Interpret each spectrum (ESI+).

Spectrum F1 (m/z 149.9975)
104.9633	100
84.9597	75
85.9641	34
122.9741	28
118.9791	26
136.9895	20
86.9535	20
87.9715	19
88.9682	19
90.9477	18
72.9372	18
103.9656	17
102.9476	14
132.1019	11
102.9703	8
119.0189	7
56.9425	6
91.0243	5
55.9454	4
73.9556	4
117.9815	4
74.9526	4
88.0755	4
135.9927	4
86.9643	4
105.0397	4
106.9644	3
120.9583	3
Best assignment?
Likely inorganic or metal-containing ion. RT = 15.9 min

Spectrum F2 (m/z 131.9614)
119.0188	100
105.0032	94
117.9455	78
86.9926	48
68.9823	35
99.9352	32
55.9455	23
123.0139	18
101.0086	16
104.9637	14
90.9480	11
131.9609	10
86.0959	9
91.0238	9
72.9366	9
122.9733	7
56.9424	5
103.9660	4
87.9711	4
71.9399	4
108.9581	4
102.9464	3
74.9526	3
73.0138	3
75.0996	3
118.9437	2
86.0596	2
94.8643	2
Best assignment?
Losses from the precursor: CH4O to 99.9352. RT = 15.9 min

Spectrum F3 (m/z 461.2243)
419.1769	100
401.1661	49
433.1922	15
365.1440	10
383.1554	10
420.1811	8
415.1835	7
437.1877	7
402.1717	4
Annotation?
Losses from the precursor: C2H4 to 433.1922, C3H6 to 419.1769. Ranked ion formulas (unconfirmed): C19H41O8S2+ (71% of fragment height). RT = 15.9 min

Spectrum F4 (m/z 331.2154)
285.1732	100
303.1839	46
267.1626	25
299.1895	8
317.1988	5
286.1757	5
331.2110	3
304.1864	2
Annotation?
Losses from the precursor: C2H4 to 303.1839, C2H6O to 285.1732. RT = 15.9 min

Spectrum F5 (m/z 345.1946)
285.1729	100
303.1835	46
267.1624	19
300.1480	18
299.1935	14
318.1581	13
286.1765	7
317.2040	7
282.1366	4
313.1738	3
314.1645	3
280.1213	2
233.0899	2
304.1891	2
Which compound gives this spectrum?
Losses from the precursor: C2H2O to 303.1835, C2H4O2 to 285.1729. RT = 15.9 min

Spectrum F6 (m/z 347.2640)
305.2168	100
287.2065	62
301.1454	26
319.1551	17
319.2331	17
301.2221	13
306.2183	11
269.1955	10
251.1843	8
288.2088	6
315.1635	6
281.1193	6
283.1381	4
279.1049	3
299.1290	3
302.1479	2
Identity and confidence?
Losses from the precursor: C2H4 to 319.2331, C3H6 to 305.2168, C2H6O to 301.2221. RT = 15.9 min

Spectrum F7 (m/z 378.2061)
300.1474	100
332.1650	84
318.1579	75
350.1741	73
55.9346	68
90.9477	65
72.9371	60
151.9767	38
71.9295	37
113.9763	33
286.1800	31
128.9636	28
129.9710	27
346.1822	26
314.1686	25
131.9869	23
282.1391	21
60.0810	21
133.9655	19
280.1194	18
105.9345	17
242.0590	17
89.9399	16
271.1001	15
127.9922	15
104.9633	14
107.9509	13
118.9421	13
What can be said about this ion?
Likely iron adduct ion: FeC18H37NO2Na+. RT = 15.9 min

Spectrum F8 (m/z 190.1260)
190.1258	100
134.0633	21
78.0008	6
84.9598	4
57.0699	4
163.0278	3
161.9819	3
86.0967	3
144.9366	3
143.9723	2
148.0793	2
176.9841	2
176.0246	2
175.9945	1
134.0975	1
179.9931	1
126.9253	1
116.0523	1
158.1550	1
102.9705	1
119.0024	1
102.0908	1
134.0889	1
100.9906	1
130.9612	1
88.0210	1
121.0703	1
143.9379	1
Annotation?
Ion formula probably C9H20NOS+. RT = 15.9 min.
Peak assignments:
- 57.0699 = C4H9+
- 78.0008 = CH4NOS+
- 86.0967 = C5H12N+
- 116.0523 = C5H10NS+ (C4H10O lost)
- 134.0633 = C5H12NOS+ (C4H8 lost)
- 148.0793 = C6H14NOS+ (C3H6 lost)
- 190.1258 = C9H20NOS+ (precursor)

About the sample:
Organism or sample type: Mus musculus
Acquired on: Q Exactive HF
Material: pancreatic islets
Data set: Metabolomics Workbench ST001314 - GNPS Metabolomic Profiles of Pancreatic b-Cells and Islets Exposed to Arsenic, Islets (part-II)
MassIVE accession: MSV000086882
